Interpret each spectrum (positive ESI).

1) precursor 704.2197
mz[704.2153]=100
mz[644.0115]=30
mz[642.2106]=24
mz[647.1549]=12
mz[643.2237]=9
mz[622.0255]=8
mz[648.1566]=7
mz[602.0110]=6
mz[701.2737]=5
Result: Ion C31H39NNaO16+, likely [M+Na]+ of C31H39NO16; structure open. This ion alone may not settle the call. RT 249 s.
Peak formulas, by exact mass: 647.1549: C28H32NaO16+ loss of C3H7N; 648.1566: C27H31NNaO16+ loss of C4H8; 704.2153: C31H39NNaO16+ (precursor)

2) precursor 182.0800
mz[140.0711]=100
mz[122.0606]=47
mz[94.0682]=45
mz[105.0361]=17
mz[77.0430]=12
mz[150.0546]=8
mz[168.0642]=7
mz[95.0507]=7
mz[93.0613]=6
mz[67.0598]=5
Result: Best ion formula, uncertain: C9H12NO3+. This ion alone may not settle the call. RT 205 s.
Peak formulas, by exact mass: 95.0507: C6H7O+ loss of C3H5NO2; 150.0546: C8H8NO2+ loss of CH4O; 168.0642: C8H10NO3+ loss of CH2

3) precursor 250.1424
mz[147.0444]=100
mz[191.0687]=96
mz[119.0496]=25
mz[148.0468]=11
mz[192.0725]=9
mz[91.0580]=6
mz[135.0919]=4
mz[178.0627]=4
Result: [M]+ of C14H20NO3; best candidate, uncertain: 4-Coumaroylcholine, C[N+](C)(C)CCOC(=O)C=Cc1ccc(O)cc1. Likely class: Cinnamic acids and derivatives. RT 183 s.
Possible structures for C14H20NO3 [M]+ (probability): 4-Coumaroylcholine, C[N+](C)(C)CCOC(=O)C=Cc1ccc(O)cc1 (61%); other (39%)
Peak formulas, by exact mass: 119.0496: C8H7O+; 147.0444: C9H7O2+; 191.0687: C11H11O3+ loss of C3H9N

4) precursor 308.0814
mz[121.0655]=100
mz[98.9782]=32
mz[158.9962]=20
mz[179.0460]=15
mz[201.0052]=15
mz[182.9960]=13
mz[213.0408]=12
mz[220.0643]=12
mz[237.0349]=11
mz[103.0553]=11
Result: Probably not a sample metabolite as such: calcium adduct ion, CaC10H22NO5S+. RT 224 s.

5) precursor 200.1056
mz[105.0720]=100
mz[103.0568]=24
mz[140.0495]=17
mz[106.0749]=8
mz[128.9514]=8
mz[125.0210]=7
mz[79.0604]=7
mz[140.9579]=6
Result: Best ion formula, uncertain: C11H15NNaO+. This ion alone may not settle the call. Much of the strong signal is not assigned to this ion. RT 198 s.

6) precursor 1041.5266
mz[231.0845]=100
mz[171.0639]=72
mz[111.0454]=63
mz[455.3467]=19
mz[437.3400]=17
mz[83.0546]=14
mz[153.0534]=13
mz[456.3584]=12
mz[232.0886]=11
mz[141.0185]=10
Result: Ion C52H81O21+, likely [M+H]+ of C52H80O21; structure open. RT 343 s.
Peak formulas, by exact mass: 111.0454: C6H7O2+; 141.0185: C6H5O4+; 153.0534: C8H9O3+; 171.0639: C8H11O4+; 231.0845: C10H15O6+; 437.3400: C30H45O2+

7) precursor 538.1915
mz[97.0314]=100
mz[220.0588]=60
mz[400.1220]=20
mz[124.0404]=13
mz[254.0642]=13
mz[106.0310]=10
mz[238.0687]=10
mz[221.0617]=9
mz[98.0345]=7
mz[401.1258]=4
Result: The ion is C25H32NO12+. Likely class: Organooxygen compounds. RT 228 s.
Peak formulas, by exact mass: 124.0404: C6H6NO2+; 220.0588: C11H10NO4+; 254.0642: C11H12NO6+; 400.1220: C17H22NO10+

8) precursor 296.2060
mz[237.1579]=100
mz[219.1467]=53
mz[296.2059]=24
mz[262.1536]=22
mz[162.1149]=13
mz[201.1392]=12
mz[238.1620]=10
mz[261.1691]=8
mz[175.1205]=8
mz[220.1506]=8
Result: Best ion formula, uncertain: C14H26N5O2+. RT 179 s.
Peak formulas, by exact mass: 175.1205: C6H15N4O2+; 201.1392: C13H17N2+ loss of CH9N3O2; 237.1579: C13H21N2O2+ loss of CH5N3; 261.1691: C14H21N4O+ loss of H2O + NH3; 296.2059: C14H26N5O2+ (precursor)

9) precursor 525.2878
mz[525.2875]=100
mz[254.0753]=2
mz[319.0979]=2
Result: Best ion formula, uncertain: C25H41N4O8+. This ion alone may not settle the call. RT 234 s.

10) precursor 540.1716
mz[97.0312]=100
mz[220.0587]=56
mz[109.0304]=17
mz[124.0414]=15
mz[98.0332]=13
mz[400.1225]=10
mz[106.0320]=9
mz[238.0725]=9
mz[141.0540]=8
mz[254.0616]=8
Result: Ion C24H30NO13+, likely [M+H]+ of C24H29NO13; structure open. Much of the strong signal is not assigned to this ion. RT 197 s.

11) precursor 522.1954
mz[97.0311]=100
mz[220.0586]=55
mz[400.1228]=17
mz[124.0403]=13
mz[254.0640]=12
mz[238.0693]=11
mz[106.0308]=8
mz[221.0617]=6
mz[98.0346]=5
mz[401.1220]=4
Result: Ion C25H32NO11+, likely [M+H]+ of C25H31NO11; structure open. Likely class: Organooxygen compounds. RT 263 s.
Possible structures for C25H31NO11 [M+H]+ (probability): O=C(OCC1(O)COC(OC2C(OCCc3ccccc3)OC(CO)C(O)C2O)C1O)c1cccnc1 (in silico) (17%); other (83%)
Peak formulas, by exact mass: 124.0403: C6H6NO2+; 238.0693: C11H12NO5+; 400.1228: C17H22NO10+

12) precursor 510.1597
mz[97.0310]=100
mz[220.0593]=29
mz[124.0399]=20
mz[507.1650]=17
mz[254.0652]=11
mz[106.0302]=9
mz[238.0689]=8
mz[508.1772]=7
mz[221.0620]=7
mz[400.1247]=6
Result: Ion C23H28NO12+, likely [M+H]+ of C23H27NO12; structure open. Much of the strong signal is not assigned to this ion. RT 191 s.

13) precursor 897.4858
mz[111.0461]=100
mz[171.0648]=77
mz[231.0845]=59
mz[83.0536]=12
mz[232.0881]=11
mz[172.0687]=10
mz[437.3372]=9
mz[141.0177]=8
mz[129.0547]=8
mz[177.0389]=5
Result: The ion is C46H73O17+. RT 325 s.
Peak formulas, by exact mass: 129.0547: C6H9O3+; 141.0177: C6H5O4+; 171.0648: C8H11O4+; 177.0389: C6H9O6+; 231.0845: C10H15O6+; 437.3372: C30H45O2+

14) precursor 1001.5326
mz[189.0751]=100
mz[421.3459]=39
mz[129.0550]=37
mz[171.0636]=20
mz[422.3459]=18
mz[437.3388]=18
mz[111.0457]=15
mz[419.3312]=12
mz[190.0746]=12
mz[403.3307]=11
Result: Ion C50H81O20+, likely [M+H]+ of C50H80O20; structure open. RT 318 s.
Peak formulas, by exact mass: 111.0457: C6H7O2+; 129.0550: C6H9O3+; 171.0636: C8H11O4+; 189.0751: C8H13O5+; 419.3312: C30H43O+; 421.3459: C30H45O+; 437.3388: C30H45O2+

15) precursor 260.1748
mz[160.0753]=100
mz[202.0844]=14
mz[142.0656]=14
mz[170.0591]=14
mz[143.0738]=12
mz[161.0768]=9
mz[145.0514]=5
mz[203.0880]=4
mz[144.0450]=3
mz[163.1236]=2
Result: Tentative formulas, best first: C15H22N3O+ 0.63. Top candidate: [M+H]+ of C15H21N3O. If C15H22N3O+: peaks explained: 160.0753 C10H10NO+, 142.0656 C10H8N+. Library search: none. RT 215 s.

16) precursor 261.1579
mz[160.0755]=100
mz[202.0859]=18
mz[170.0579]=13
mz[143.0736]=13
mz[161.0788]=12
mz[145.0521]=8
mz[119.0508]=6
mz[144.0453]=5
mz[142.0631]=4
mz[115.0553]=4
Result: [M]+ of C15H21N2O2; best candidate, uncertain: COC(=O)C(Cc1c[nH]c2ccccc12)[N+](C)(C)C. RT 218 s.
Possible structures for C15H21N2O2 [M]+ (probability): COC(=O)C(Cc1c[nH]c2ccccc12)[N+](C)(C)C (53%); other (47%)
Peak formulas, by exact mass: 115.0553: C9H7+; 119.0508: C8H7O+; 144.0453: C9H6NO+; 160.0755: C10H10NO+; 202.0859: C12H12NO2+ loss of C3H9N

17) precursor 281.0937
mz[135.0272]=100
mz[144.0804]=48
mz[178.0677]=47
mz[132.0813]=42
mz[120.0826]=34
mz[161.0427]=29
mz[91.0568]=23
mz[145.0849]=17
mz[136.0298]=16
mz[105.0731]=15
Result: Ion C13H17N2O3S+, likely [M+H]+ of C13H16N2O3S; structure open. RT 246 s.
Possible structures for C13H16N2O3S [M+H]+ (probability): O=C(O)CNC(=O)C1CSC(Cc2ccccc2)N1 (in silico) (20%); other (80%)
Peak formulas, by exact mass: 91.0568: C4H11S+; 105.0731: C5H13S+; 132.0813: C9H10N+; 135.0272: C8H7S+; 144.0804: C10H10N+; 161.0427: C10H9S+; 178.0677: C10H12NS+

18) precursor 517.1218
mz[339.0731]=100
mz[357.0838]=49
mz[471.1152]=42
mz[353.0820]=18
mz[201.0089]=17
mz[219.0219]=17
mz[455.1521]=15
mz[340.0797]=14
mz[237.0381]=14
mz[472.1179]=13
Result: Mass differences fit CH2O2 to 471.1152. Tentative formulas, best first: C31H21N2O4S+ 0.12. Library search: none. RT 186 s.

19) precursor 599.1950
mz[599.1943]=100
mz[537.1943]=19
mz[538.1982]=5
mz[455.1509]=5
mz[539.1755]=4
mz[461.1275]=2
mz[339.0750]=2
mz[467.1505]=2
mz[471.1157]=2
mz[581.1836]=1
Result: [M+Na]+ of C25H36O15; a weak lead is CC(O)(CC(=O)O)CC(=O)OCC1OC(OCCc2ccc(O)cc2)C(OC2OCC(O)(CO)C2O)C(O)C1O or something close to it. RT 223 s.
Possible structures for C25H36O15 [M+Na]+ (probability): CC(O)(CC(=O)O)CC(=O)OCC1OC(OCCc2ccc(O)cc2)C(OC2OCC(O)(CO)C2O)C(O)C1O (21%); other (79%)
Peak formulas, by exact mass: 467.1505: C20H28NaO11+; 537.1943: C24H34NaO12+ loss of CH2O3; 581.1836: C25H34NaO14+ loss of H2O; 599.1943: C25H36NaO15+ (precursor)

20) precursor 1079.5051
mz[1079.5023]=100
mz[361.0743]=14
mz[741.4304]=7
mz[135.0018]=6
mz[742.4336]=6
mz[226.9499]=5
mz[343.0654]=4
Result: Ion C52H80NaO22+, likely [M+Na]+ of C52H80O22; structure open. This ion alone may not settle the call. RT 333 s.

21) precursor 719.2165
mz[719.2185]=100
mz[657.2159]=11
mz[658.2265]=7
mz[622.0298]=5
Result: Best ion formula, uncertain: C32H40NaO17+. This ion alone may not settle the call. RT 261 s.
Peak formulas, by exact mass: 657.2159: C31H38NaO14+ loss of CH2O3; 719.2185: C32H40NaO17+ (precursor)

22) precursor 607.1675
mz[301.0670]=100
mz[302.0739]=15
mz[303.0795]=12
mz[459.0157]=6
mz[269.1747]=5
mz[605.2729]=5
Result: Ion C28H31O15+, likely [M+H]+ of C28H30O15; structure open. Likely class: Flavonoids. RT 275 s.

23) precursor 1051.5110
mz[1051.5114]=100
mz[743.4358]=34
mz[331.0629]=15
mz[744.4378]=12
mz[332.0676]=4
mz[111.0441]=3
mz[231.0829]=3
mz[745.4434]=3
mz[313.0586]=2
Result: Ion C51H80NaO21+, likely [M+Na]+ of C51H80O21; structure open. Likely class: Prenol lipids. RT 314 s.
Peak formulas, by exact mass: 111.0441: C6H7O2+; 313.0586: C13H13O9+; 1051.5114: C51H80NaO21+ (precursor)

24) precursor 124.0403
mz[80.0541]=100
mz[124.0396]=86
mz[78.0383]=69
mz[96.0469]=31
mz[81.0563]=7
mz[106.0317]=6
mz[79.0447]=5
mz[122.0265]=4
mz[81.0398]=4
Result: Best ion formula, uncertain: C6H6NO2+. This scan alone may not settle the call. RT 22 s.

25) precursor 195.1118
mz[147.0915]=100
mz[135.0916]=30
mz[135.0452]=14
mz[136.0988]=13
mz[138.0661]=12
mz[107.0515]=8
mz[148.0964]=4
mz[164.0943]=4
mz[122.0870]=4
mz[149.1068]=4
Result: Ion C10H15N2O2+, likely [M+H]+ of C10H14N2O2; structure open. RT 186 s.
Peak formulas, by exact mass: 135.0452: C8H7O2+ loss of C2H8N2; 135.0916: C8H11N2+ loss of C2H4O2; 147.0915: C9H11N2+ loss of CH4O2

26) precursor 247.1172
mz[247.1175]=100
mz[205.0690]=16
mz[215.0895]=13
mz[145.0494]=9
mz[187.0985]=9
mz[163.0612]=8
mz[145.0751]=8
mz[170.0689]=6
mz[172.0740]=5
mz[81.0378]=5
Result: Ion C12H15N4O2+, likely [M+H]+ of C12H14N4O2; structure open. This scan alone may not settle the call. RT 191 s.
Peak formulas, by exact mass: 145.0494: C7H5N4+; 145.0751: C9H9N2+; 163.0612: C7H7N4O+ loss of C5H8O; 187.0985: C10H11N4+ loss of C2H4O2; 247.1175: C12H15N4O2+ (precursor)

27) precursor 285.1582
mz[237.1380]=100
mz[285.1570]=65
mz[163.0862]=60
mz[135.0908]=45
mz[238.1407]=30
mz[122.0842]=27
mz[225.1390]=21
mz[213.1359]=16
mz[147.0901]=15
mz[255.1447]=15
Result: Ion C17H21N2O2+, likely [M+H]+ of C17H20N2O2; structure open. RT 302 s.
Peak formulas, by exact mass: 135.0908: C8H11N2+; 147.0901: C9H11N2+; 163.0862: C9H11N2O+; 225.1390: C15H17N2+ loss of C2H4O2; 237.1380: C16H17N2+ loss of CH4O2; 285.1570: C17H21N2O2+ (precursor)

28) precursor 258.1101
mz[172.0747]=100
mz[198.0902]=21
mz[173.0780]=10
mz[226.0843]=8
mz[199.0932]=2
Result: Best ion formula, uncertain: C15H16NO3+. RT 321 s.
Peak formulas, by exact mass: 172.0747: C11H10NO+ loss of C4H6O2; 198.0902: C13H12NO+ loss of C2H4O2; 226.0843: C14H12NO2+ loss of CH4O

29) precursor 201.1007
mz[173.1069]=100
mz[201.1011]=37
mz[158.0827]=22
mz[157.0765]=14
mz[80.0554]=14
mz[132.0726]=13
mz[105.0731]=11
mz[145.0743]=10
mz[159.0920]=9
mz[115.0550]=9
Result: Ion C12H13N2O+, likely [M+H]+ of C12H12N2O; structure open. RT 235 s.
Peak formulas, by exact mass: 115.0550: C9H7+ loss of C3H6N2O; 157.0765: C10H9N2+ loss of C2H4O; 159.0920: C10H11N2+ loss of C2H2O; 173.1069: C11H13N2+ loss of CO; 201.1011: C12H13N2O+ (precursor)

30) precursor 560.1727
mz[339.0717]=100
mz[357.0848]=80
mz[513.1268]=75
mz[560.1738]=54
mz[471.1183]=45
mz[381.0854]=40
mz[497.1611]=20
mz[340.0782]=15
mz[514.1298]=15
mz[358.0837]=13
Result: [M+Na]+ of C25H31NO12; a weak lead is O=C(OCC1(O)COC(OC2C(Oc3ccc(CCO)cc3)OC(CO)C(O)C2O)C1O)c1cccnc1 or something close to it. This ion alone may not settle the call. RT 229 s.
Peak formulas, by exact mass: 381.0854: C17H17O10+; 560.1738: C25H31NNaO12+ (precursor)

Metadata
Source given for the study: food metagenome
Instrument: maXis
Study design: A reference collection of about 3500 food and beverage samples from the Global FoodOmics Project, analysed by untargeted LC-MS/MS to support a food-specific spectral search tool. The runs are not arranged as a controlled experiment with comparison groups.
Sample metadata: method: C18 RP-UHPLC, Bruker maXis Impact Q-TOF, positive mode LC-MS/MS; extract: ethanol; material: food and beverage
Dataset: Global Foodomics dataset 3500
MassIVE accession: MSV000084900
